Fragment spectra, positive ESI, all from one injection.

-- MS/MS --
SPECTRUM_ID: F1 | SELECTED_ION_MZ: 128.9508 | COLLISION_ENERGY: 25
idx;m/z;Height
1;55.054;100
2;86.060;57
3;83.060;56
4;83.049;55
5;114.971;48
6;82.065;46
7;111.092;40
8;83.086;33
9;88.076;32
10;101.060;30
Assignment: Unassigned. The spectrum may be mixed. Eluted at 37.8 min.

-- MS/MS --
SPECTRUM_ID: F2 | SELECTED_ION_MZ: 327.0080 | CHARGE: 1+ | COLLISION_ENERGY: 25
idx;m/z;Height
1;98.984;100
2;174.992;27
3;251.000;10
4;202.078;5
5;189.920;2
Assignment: Ion formula probably C9H19Cl3O4P+. Estimated probability 0.80. Eluted at 37.3 min.
Candidates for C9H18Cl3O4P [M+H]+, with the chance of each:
  0.19 Tris(2-chloropropyl) phosphate, CC(Cl)COP(=O)(OCC(C)Cl)OCC(C)Cl
  0.17 Tris(1-chloro-2-propyl)phosphate, CC(CCl)OP(=O)(OC(C)CCl)OC(C)CCl
  0.06 bis(1-chloropropan-2-yl) 2-chloropropyl phosphate, CC(Cl)COP(=O)(OC(C)CCl)OC(C)CCl
  0.04 1-chloropropan-2-yl bis(2-chloropropyl) phosphate, CC(Cl)COP(=O)(OCC(C)Cl)OC(C)CCl
  0.04 Tris(3-chloropropyl) phosphate, O=P(OCCCCl)(OCCCCl)OCCCCl
  0.50 something else

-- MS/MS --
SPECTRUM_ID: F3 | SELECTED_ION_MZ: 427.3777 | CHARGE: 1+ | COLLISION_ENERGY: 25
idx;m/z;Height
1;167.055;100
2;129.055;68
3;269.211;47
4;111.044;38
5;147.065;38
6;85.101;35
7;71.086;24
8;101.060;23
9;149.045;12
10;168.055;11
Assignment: C26H51O4+; most likely C26H50O4 as [M+H]+. No structure assigned. Class: Fatty Acyls. Estimated probability 0.98. Eluted at 37.3 min.
Assigned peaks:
  71.086 C5H11+
  85.101 C6H13+
  101.060 C5H9O2+
  111.044 C6H7O2+
  129.055 C6H9O3+
  147.065 C6H11O4+
  269.211 C16H29O3+ loss of C10H22O
Candidates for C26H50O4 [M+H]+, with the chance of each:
  0.13 bis(8-methylnonyl) hexanedioate, CC(C)CCCCCCCOC(=O)CCCCC(=O)OCCCCCCCC(C)C
  0.05 didecyl hexanedioate, CCCCCCCCCCOC(=O)CCCCC(=O)OCCCCCCCCCC
  0.04 CC(C)CCCC(C)CCOC(=O)CCCCC(=O)OCCC(C)CCCC(C)C (in silico)
  0.04 bis(5-methyl-2-propan-2-ylhexyl) hexanedioate, CC(C)CCC(COC(=O)CCCCC(=O)OCC(CCC(C)C)C(C)C)C(C)C
  0.04 bis(2-ethyloctyl) hexanedioate, CCCCCCC(CC)COC(=O)CCCCC(=O)OCC(CC)CCCCCC
  0.70 something else

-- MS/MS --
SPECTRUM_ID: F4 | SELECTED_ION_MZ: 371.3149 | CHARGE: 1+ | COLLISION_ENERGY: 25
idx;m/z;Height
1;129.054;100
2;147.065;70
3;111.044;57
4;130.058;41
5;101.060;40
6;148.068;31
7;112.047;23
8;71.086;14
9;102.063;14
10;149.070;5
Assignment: [M+H]+ of C22H42O4; probably Di(2-ethylhexyl) adipate, CCCCC(CC)COC(=O)CCCCC(=O)OCC(CC)CCCC or a near isomer. Class: Fatty Acyls. Estimated probability 0.87. Eluted at 37.3 min.
Assigned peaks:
  71.086 C5H11+
  101.060 C5H9O2+
  111.044 C6H7O2+
  129.054 C6H9O3+
  147.065 C6H11O4+
Candidates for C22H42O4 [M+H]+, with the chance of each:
  0.44 Di(2-ethylhexyl) adipate, CCCCC(CC)COC(=O)CCCCC(=O)OCC(CC)CCCC
  0.56 something else

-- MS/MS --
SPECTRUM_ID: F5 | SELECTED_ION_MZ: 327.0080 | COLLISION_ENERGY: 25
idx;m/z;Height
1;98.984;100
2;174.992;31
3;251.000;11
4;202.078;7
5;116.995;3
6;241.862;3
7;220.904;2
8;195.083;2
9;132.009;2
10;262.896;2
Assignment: Ion formula probably C9H19Cl3O4P+. Estimated probability 0.80. Eluted at 37.6 min.
Candidates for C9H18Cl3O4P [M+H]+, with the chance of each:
  0.19 Tris(2-chloropropyl) phosphate, CC(Cl)COP(=O)(OCC(C)Cl)OCC(C)Cl
  0.17 Tris(1-chloro-2-propyl)phosphate, CC(CCl)OP(=O)(OC(C)CCl)OC(C)CCl
  0.06 bis(1-chloropropan-2-yl) 2-chloropropyl phosphate, CC(Cl)COP(=O)(OC(C)CCl)OC(C)CCl
  0.04 1-chloropropan-2-yl bis(2-chloropropyl) phosphate, CC(Cl)COP(=O)(OCC(C)Cl)OC(C)CCl
  0.04 Tris(3-chloropropyl) phosphate, O=P(OCCCCl)(OCCCCl)OCCCCl
  0.50 something else

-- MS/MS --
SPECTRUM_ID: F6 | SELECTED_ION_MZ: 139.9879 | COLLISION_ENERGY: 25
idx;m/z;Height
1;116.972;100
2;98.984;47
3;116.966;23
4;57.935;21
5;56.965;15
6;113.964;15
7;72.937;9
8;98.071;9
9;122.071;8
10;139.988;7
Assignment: Likely inorganic or metal-containing ion. Estimated probability 0.80. Eluted at 37.6 min.

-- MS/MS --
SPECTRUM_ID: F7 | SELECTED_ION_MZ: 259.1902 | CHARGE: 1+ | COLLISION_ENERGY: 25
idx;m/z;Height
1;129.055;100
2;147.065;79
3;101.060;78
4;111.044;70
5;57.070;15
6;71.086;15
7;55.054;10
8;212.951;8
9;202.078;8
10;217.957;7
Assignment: [M+H]+ of C14H26O4; probably Mono(2-ethylhexyl) adipate, CCCCC(CC)COC(=O)CCCCC(=O)O or a near isomer. Class: Fatty Acyls. Estimated probability 0.82. Eluted at 37.7 min.
Assigned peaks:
  55.054 C4H7+
  57.070 C4H9+
  71.086 C5H11+ loss of C9H16O4
  101.060 C5H9O2+ loss of C9H18O2
  111.044 C6H7O2+ loss of C8H20O2
  129.055 C6H9O3+ loss of C8H18O
  147.065 C6H11O4+ loss of C8H16
Candidates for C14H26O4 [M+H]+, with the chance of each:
  0.20 Mono(2-ethylhexyl) adipate, CCCCC(CC)COC(=O)CCCCC(=O)O
  0.04 Diisobutyl adipate, CC(C)COC(=O)CCCCC(=O)OCC(C)C
  0.76 something else

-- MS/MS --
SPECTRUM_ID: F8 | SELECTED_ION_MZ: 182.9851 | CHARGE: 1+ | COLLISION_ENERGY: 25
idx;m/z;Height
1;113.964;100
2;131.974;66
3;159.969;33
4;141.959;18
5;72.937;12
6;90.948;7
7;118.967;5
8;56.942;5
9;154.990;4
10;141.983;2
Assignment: Likely inorganic or metal-containing ion. Estimated probability 0.80. Eluted at 37.4 min.

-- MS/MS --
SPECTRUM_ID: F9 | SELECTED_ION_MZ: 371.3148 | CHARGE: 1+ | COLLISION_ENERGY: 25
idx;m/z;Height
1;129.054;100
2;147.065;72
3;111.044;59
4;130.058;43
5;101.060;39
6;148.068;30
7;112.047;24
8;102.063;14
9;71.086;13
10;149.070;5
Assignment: [M+H]+ of C22H42O4; probably Di(2-ethylhexyl) adipate, CCCCC(CC)COC(=O)CCCCC(=O)OCC(CC)CCCC or a near isomer. Class: Fatty Acyls. Estimated probability 0.87. Eluted at 37.8 min.
Assigned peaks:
  71.086 C5H11+
  101.060 C5H9O2+
  111.044 C6H7O2+
  129.054 C6H9O3+
  147.065 C6H11O4+
Candidates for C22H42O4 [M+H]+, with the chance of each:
  0.44 Di(2-ethylhexyl) adipate, CCCCC(CC)COC(=O)CCCCC(=O)OCC(CC)CCCC
  0.56 something else

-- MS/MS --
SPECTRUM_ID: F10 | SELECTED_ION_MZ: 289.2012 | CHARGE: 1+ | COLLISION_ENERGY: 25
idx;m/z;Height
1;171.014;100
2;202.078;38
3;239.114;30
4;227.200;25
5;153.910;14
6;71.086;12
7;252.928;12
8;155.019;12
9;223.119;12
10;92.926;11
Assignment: By mass alone: 71.086 C5H11+. Eluted at 37.7 min.

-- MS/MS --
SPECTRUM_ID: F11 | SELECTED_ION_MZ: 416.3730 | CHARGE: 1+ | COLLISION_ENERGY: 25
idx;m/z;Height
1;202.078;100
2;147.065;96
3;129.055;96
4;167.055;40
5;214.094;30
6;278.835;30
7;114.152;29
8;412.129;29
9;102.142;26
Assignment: Ion formula probably C24H50NO4+. Eluted at 37.9 min.

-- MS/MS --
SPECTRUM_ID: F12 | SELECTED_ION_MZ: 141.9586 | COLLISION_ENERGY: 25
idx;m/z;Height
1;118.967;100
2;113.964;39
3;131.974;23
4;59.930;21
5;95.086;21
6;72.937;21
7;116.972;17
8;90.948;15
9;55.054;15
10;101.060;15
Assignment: Likely inorganic or metal-containing ion. Estimated probability 0.80. Eluted at 37.3 min.

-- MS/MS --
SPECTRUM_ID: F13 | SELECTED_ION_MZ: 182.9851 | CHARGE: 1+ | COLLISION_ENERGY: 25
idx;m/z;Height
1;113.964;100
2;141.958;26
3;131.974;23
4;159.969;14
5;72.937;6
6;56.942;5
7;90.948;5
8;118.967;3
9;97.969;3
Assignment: Likely inorganic or metal-containing ion. Estimated probability 0.80. Eluted at 37.6 min.

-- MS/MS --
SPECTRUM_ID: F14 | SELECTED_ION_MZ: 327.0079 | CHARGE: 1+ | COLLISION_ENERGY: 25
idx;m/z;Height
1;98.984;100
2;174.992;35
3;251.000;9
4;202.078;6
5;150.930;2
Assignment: Ion formula probably C9H19Cl3O4P+. Estimated probability 0.80. Eluted at 37.4 min.
Candidates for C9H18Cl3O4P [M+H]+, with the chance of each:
  0.19 Tris(2-chloropropyl) phosphate, CC(Cl)COP(=O)(OCC(C)Cl)OCC(C)Cl
  0.17 Tris(1-chloro-2-propyl)phosphate, CC(CCl)OP(=O)(OC(C)CCl)OC(C)CCl
  0.06 bis(1-chloropropan-2-yl) 2-chloropropyl phosphate, CC(Cl)COP(=O)(OC(C)CCl)OC(C)CCl
  0.04 1-chloropropan-2-yl bis(2-chloropropyl) phosphate, CC(Cl)COP(=O)(OCC(C)Cl)OC(C)CCl
  0.04 Tris(3-chloropropyl) phosphate, O=P(OCCCCl)(OCCCCl)OCCCCl
  0.50 something else

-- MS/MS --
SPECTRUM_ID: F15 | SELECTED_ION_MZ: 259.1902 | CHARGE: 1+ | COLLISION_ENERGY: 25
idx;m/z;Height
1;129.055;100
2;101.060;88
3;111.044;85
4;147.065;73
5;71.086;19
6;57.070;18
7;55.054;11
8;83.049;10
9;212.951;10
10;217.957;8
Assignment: [M+H]+ of C14H26O4; probably Mono(2-ethylhexyl) adipate, CCCCC(CC)COC(=O)CCCCC(=O)O or a near isomer. Class: Fatty Acyls. Estimated probability 0.82. Eluted at 37.3 min.
Assigned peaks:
  55.054 C4H7+
  57.070 C4H9+
  71.086 C5H11+ loss of C9H16O4
  83.049 C5H7O+ loss of C9H20O3
  101.060 C5H9O2+ loss of C9H18O2
  111.044 C6H7O2+ loss of C8H20O2
  129.055 C6H9O3+ loss of C8H18O
  147.065 C6H11O4+ loss of C8H16
Candidates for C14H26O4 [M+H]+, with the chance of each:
  0.20 Mono(2-ethylhexyl) adipate, CCCCC(CC)COC(=O)CCCCC(=O)O
  0.04 Diisobutyl adipate, CC(C)COC(=O)CCCCC(=O)OCC(C)C
  0.76 something else

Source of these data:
Organism: Homo sapiens
MS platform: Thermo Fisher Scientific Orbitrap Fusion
This injection: extract: methanol; material: breast milk; clinical group: maternal vitamin D sufficient (25-D >45 ng/mL); chromatography: Reversed phase; Phenomenex Luna C18 (100 mm x 1 mm, 3-micron, 100 angstrom Pore); vitamin d status: High; sample source: Maternal Breast Milk MS Ionization
Data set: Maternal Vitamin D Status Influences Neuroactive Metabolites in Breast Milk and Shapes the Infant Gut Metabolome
